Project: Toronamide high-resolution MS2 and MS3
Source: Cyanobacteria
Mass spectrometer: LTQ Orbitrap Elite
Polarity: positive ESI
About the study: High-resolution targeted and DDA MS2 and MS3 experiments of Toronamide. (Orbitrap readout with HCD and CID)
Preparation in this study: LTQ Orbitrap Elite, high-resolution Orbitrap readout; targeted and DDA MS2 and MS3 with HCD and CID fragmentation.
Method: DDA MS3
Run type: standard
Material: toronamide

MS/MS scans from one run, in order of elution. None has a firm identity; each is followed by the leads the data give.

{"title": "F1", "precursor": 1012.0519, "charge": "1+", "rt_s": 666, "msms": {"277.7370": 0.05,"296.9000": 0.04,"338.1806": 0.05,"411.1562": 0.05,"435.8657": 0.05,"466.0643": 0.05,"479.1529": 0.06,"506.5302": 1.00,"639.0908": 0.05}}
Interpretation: Tentative composition C68H135N2O2+. This ion alone may not settle the call. (p = 0.73).
Peaks: 506.5302: C34H68NO+

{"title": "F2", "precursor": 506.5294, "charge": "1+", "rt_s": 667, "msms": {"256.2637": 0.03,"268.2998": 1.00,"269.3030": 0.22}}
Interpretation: [M+H]+ of C34H67NO; a weak lead is N-[(Z)-octadec-9-enyl]hexadecanamide, CCCCCCCCC=CCCCCCCCCNC(=O)CCCCCCCCCCCCCCC or something close to it. (p = 0.61).
Peaks: 268.2998: C18H38N+
Structure candidates for C34H67NO [M+H]+, most likely first: 0.61 N-[(Z)-octadec-9-enyl]hexadecanamide, CCCCCCCCC=CCCCCCCCCNC(=O)CCCCCCCCCCCCCCC; 0.39 none of these

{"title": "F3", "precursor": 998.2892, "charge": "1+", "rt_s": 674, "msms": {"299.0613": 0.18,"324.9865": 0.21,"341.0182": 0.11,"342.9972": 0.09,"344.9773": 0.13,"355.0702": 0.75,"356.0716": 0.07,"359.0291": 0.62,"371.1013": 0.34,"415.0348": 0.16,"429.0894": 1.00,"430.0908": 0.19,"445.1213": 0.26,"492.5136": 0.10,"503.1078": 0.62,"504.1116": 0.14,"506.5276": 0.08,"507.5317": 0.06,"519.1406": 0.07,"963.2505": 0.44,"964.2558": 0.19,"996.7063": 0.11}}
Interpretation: Reads as siloxane background ion. (p = 0.95)

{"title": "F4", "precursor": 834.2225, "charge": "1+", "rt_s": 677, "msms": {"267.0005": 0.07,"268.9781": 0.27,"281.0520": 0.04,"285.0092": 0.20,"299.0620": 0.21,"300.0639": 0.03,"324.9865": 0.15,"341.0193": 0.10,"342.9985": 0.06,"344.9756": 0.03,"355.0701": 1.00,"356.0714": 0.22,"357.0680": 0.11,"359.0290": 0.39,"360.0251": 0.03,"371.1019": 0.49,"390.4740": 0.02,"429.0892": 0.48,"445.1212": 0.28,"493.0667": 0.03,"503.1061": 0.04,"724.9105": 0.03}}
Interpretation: Reads as siloxane background ion. (p = 0.95)

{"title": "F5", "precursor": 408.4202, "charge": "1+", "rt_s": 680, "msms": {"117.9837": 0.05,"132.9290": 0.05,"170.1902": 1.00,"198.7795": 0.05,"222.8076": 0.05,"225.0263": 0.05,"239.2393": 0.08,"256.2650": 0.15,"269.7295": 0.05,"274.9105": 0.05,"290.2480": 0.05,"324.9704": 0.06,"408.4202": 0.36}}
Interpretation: Formula candidates: C27H54NO+ (score 0.10, explains 27%). Small ions: 170.1902 C11H24N+.

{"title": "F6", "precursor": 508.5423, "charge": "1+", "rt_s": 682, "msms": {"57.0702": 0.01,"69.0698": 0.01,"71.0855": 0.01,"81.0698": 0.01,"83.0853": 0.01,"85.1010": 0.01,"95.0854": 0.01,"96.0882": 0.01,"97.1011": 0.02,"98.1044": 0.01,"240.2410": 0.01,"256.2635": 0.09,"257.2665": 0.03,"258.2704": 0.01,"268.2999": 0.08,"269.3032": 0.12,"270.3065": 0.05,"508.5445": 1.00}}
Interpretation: Small ions: 97.1011 C7H13+, 95.0854 C7H11+, 85.1010 C6H13+, 83.0853 C6H11+, 71.0855 C5H11+, 69.0698 C5H9+.

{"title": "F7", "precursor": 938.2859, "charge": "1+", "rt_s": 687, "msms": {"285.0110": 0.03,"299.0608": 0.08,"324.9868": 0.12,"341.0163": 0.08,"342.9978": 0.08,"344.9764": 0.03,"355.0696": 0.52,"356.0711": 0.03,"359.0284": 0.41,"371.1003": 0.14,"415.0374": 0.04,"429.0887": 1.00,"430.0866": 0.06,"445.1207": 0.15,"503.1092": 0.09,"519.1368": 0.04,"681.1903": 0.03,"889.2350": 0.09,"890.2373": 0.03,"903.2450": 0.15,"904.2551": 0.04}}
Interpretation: Reads as siloxane background ion. (p = 0.95)

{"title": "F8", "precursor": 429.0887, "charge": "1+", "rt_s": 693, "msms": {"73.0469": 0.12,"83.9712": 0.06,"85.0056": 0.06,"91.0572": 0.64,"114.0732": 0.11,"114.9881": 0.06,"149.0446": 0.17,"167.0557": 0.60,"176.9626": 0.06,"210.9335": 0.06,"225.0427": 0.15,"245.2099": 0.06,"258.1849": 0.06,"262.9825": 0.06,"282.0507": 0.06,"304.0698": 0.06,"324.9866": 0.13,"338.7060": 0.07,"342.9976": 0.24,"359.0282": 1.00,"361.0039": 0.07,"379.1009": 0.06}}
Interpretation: Reads as siloxane background ion. (p = 0.95)

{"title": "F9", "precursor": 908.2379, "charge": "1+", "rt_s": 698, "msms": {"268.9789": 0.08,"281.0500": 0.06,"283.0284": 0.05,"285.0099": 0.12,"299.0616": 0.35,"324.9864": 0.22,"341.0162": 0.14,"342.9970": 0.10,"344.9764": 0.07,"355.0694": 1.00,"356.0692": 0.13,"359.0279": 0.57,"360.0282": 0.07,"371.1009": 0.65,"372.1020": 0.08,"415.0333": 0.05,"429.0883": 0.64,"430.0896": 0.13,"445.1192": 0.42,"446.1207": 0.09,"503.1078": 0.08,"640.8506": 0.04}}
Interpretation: Reads as siloxane background ion. (p = 0.95)

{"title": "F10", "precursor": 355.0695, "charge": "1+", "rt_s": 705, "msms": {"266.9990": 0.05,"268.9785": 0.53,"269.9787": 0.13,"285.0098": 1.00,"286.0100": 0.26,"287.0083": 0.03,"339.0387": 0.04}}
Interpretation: Reads as siloxane background ion. (p = 0.95)

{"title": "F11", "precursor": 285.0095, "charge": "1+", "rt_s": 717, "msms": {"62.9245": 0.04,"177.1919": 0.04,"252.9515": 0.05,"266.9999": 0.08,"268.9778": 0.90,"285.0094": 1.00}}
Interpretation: Reads as inorganic or metal-containing ion. (p = 0.65)

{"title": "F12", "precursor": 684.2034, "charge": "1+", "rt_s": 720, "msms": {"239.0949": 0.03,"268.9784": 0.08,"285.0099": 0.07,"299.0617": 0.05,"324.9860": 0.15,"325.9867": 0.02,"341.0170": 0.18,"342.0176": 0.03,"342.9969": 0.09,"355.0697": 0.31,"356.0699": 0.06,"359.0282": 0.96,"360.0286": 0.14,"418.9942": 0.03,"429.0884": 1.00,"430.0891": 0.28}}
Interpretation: Reads as siloxane background ion. (p = 0.95)

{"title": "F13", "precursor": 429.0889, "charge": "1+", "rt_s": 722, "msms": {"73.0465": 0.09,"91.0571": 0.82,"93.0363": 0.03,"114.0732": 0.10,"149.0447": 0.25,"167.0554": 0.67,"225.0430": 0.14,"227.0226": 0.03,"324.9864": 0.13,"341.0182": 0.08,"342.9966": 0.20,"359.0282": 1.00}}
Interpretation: Reads as siloxane background ion. (p = 0.95)

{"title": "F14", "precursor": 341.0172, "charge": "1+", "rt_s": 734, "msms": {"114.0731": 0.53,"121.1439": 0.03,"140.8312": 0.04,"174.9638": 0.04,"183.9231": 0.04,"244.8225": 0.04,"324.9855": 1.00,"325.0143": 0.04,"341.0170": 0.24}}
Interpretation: Reads as inorganic or metal-containing ion. (p = 0.65)
